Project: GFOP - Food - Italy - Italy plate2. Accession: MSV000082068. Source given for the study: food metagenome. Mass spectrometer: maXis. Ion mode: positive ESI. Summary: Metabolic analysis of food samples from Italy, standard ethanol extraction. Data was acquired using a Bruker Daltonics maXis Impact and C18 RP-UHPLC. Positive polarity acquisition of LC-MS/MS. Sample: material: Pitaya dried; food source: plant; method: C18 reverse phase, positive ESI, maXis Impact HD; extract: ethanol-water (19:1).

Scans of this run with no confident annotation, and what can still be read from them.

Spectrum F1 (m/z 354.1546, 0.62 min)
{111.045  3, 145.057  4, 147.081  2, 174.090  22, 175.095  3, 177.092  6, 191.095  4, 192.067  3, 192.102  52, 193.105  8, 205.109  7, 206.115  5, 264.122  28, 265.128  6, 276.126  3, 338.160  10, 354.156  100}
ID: Ion C17H24NO7+, likely [M+H]+ of C17H23NO7; structure open.
Peaks: 354.156 C17H24NO7+ precursor | 264.122 C14H18NO4+ loss of C3H6O3 | 205.109 C12H15NO2+• | 192.102 C11H14NO2+ | 147.081 C10H11O+ | 111.045 C6H7O2+

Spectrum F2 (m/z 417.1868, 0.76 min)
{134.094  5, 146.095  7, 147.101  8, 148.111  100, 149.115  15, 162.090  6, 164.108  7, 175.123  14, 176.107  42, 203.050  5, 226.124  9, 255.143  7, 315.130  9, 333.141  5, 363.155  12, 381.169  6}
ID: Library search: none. No formula scored well. Precursor loses 3 H2O to 363.155. Fragments with one fitting formula: 147.101 C7H15O3+.

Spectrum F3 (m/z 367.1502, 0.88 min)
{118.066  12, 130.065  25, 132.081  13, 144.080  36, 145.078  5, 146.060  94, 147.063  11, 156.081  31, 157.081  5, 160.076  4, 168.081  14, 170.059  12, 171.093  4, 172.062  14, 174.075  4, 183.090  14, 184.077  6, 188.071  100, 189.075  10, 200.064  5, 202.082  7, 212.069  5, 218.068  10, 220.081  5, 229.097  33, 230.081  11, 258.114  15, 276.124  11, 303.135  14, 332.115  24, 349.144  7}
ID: [M+H]+ of C17H22N2O7, probably 1-beta-D-Glucopyranosyl-L-tryptophan, NC(Cc1cn(C2OC(CO)C(O)C(O)C2O)c2ccccc12)C(=O)O. Class: Nucleoside and nucleotide analogues.
Ranked candidates for C17H22N2O7 [M+H]+: 1-beta-D-Glucopyranosyl-L-tryptophan, NC(Cc1cn(C2OC(CO)C(O)C(O)C2O)c2ccccc12)C(=O)O (71%) | Tryptophan 2-C-mannoside, NC(Cc1c(C2OC(CO)C(O)C(O)C2O)[nH]c2ccccc12)C(=O)O (9%) | none of these (20%)
Peaks: 276.124 C15H18NO4+ loss of C2H5NO3 | 230.081 C13H12NO3+ | 229.097 C13H13N2O2+ | 220.081 C8H14NO6+ | 218.068 C11H10N2O3+• | 188.071 C11H10NO2+ | 168.081 C12H10N+ | 160.076 C10H10NO+ | 156.081 C11H10N+ | 146.060 C9H8NO+ | 144.080 C10H10N+ | 132.081 C9H10N+ | 130.065 C9H8N+ indolylmethyl (quinolinium) | 118.066 C8H8N+

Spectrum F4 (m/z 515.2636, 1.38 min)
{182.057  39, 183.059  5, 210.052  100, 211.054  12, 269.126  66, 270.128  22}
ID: Tentative composition C28H36N4NaO4+.
Peaks: 269.126 C14H18N2NaO2+ | 210.052 C11H9NNaO2+ | 182.057 C7H8N3O3+

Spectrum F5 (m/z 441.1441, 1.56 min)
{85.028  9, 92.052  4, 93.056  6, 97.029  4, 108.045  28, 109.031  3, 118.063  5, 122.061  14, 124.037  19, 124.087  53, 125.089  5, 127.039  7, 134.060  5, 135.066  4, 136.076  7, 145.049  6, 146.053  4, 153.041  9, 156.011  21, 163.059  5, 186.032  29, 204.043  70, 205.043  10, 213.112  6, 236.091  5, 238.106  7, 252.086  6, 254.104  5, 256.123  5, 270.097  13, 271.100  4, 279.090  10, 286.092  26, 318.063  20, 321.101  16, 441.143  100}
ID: Tentatively Cc1cc(C)nc(NS(=O)(=O)c2ccc(NC3OC(CO)C(O)C(O)C3O)cc2)n1 or a related isomer (C18H24N4O7S, [M+H]+). Class: Benzene and substituted derivatives.
Ranked candidates for C18H24N4O7S [M+H]+: Cc1cc(C)nc(NS(=O)(=O)c2ccc(NC3OC(CO)C(O)C(O)C3O)cc2)n1 (44%) | none of these (56%)
Peaks: 441.143 C18H25N4O7S+ precursor | 321.101 C14H17N4O3S+ | 318.063 C10H14N4O6S+• | 286.092 C12H16NO7+ | 270.097 C12H16NO6+ | 252.086 C12H14NO5+ | 236.091 C12H14NO4+ | 213.112 C11H17O4+ | 205.043 C10H9N2OS+ | 186.032 C11H6O3+• | 163.059 C6H11O5+ | 156.011 C6H6NO2S+ | 153.041 C5H5N4O2+ | 145.049 C6H9O4+ | 136.076 C8H10NO+ | 134.060 C8H8NO+ | 127.039 C6H7O3+ | 124.087 C6H10N3+ | 109.031 C3H9O2S+ | 108.045 C6H6NO+ | 97.029 C5H5O2+ | 92.052 C3H10NS+ | 85.028 C4H5O2+

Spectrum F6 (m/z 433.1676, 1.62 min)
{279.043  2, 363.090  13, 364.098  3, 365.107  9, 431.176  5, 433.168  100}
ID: Ion C17H30NaO11+, likely [M+Na]+ of C17H30O11; structure open.

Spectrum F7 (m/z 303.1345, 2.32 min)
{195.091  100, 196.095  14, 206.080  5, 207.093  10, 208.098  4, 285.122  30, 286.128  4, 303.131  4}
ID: Tentatively Aspergillspin B, OCC(O)C(O)CC(O)c1nccc2c1[nH]c1ccccc12 (C16H18N2O4, [M+H]+). Class: Harmala alkaloids.
Ranked candidates for C16H18N2O4 [M+H]+: Aspergillspin B, OCC(O)C(O)CC(O)c1nccc2c1[nH]c1ccccc12 (63%) | none of these (37%)
Peaks: 303.131 C16H19N2O4+ precursor | 285.122 C16H17N2O3+ loss of H2O | 206.080 C11H12NO3+ loss of C5H7NO | 195.091 C13H11N2+

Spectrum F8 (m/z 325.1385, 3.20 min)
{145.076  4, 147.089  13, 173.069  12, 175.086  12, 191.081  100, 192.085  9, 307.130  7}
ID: [M+H]+ of C15H20N2O6, probably Quinoxalinedione + 2Methyl +, Cc1cc2[nH]c(=O)c(=O)n(CC(O)C(O)C(O)CO)c2cc1C. Class: Diazanaphthalenes.
Ranked candidates for C15H20N2O6 [M+H]+: Quinoxalinedione + 2Methyl +, Cc1cc2[nH]c(=O)c(=O)n(CC(O)C(O)C(O)CO)c2cc1C (79%) | Cc1cc2[nH]c(=O)c(=O)[nH]c2c(CC(O)C(O)C(O)CO)c1C (5%) | none of these (16%)
Peaks: 307.130 C15H19N2O5+ loss of H2O | 191.081 C10H11N2O2+ from *n1c(=O)c(=O)[nH]c2cc(C)c(C)cc21 | 175.086 C10H11N2O+ | 145.076 C9H9N2+

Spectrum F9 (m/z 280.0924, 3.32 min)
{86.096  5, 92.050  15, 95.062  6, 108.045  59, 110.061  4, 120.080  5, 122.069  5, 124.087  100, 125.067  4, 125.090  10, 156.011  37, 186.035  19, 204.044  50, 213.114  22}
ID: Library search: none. No formula scored well. Fragments with one fitting formula: 124.087 C6H10N3+, 108.045 C6H6NO+, 92.050 C6H6N+, 86.096 C5H12N+.

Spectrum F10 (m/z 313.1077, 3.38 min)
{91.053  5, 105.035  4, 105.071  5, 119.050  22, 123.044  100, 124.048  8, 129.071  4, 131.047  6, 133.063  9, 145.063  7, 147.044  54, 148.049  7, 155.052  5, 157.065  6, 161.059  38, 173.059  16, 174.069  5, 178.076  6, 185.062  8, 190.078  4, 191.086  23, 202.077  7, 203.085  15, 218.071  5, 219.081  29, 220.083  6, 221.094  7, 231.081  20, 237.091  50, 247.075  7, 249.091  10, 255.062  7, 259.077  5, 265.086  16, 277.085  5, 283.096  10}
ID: Tentative composition C18H17O5+.
Peaks: 283.096 C17H15O4+ loss of CH2O | 265.086 C17H13O3+ loss of CH4O2 | 249.091 C17H13O2+ loss of CH2O2 + H2O | 247.075 C17H11O2+ loss of CH6O3 | 237.091 C16H13O2+ loss of C2H4O3 | 231.081 C17H11O+ loss of CH6O4 | 219.081 C16H11O+ loss of C2H6O4 | 203.085 C16H11+ | 191.086 C15H11+ | 173.059 C11H9O2+ | 161.059 C10H9O2+ | 157.065 C11H9O+ | 147.044 C9H7O2+ | 123.044 C7H7O2+ | 119.050 C8H7O+ | 105.071 C8H9+ | 91.053 C7H7+

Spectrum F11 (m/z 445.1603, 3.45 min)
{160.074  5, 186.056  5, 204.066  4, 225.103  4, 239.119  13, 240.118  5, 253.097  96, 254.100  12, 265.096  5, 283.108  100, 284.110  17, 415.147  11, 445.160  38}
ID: Tentative composition C22H25N2O8+.
Peaks: 445.160 C22H25N2O8+ precursor | 283.108 C16H15N2O3+ | 253.097 C15H13N2O2+ | 225.103 C14H13N2O+ | 204.066 C11H10NO3+

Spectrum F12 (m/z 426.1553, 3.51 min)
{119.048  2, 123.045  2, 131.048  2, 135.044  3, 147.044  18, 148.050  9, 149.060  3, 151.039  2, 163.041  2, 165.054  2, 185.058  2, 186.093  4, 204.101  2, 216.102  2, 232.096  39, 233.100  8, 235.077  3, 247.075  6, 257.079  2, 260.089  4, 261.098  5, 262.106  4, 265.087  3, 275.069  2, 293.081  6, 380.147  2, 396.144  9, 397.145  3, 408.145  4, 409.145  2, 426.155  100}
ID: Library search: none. No formula scored well. Precursor loses H2O to 408.145, CH2O to 396.144.

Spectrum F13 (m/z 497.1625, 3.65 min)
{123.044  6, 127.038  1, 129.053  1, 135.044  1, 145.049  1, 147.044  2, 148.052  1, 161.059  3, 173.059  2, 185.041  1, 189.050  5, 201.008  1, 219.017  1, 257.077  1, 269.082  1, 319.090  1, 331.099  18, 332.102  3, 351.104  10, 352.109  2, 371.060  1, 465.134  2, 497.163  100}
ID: Tentatively COc1cc(C(C)=O)ccc1OC1OC(COC2OC(C)C(O)C(O)C2O)C(O)C(O)C1O or a related isomer (C21H30O12, [M+Na]+).
Peaks: 497.163 C21H30NaO12+ precursor | 371.060 C15H15O11+ | 351.104 C15H20NaO8+ | 331.099 C12H20NaO9+ | 257.077 C13H14NaO4+ | 185.041 C6H10NaO5+ | 173.059 C11H9O2+ | 161.059 C10H9O2+ | 147.044 C9H7O2+ | 145.049 C6H9O4+ | 135.044 C8H7O2+ | 127.038 C6H7O3+ | 123.044 C7H7O2+

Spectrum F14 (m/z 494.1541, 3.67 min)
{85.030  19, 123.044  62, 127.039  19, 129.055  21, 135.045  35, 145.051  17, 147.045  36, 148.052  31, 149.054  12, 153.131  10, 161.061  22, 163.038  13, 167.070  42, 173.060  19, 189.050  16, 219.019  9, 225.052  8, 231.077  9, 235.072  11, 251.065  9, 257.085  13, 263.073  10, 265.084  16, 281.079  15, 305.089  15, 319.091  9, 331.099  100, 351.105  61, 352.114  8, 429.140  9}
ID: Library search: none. No formula scored well. Fragments with one fitting formula: 145.051 C7H5N4+, 129.055 C6H9O3+, 127.039 C6H7O3+, 123.044 C7H7O2+.

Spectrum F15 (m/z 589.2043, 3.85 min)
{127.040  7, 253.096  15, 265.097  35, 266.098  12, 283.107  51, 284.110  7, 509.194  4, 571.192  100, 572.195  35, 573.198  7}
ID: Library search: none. No formula scored well. Precursor loses H2O to 571.192, C12H20O10 to 265.097.

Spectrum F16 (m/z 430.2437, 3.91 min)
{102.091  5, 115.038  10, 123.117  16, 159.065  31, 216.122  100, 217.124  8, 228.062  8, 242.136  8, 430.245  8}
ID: [M+H]+ of C21H35NO8, probably COC(=O)CCC(=O)OCCN1C(C)(C)CC(OC(=O)CCC(=O)OC)CC1(C)C. Class: Carboxylic acids and derivatives.
Ranked candidates for C21H35NO8 [M+H]+: COC(=O)CCC(=O)OCCN1C(C)(C)CC(OC(=O)CCC(=O)OC)CC1(C)C (78%) | none of these (22%)
Peaks: 430.245 C21H36NO8+ precursor | 216.122 C10H18NO4+ | 159.065 C7H11O4+ from *CCOC(=O)CCC(=O)OC | 123.117 C9H15+ | 115.038 C5H7O3+ from *C(=O)CCC(=O)OC | 102.091 C5H12NO+
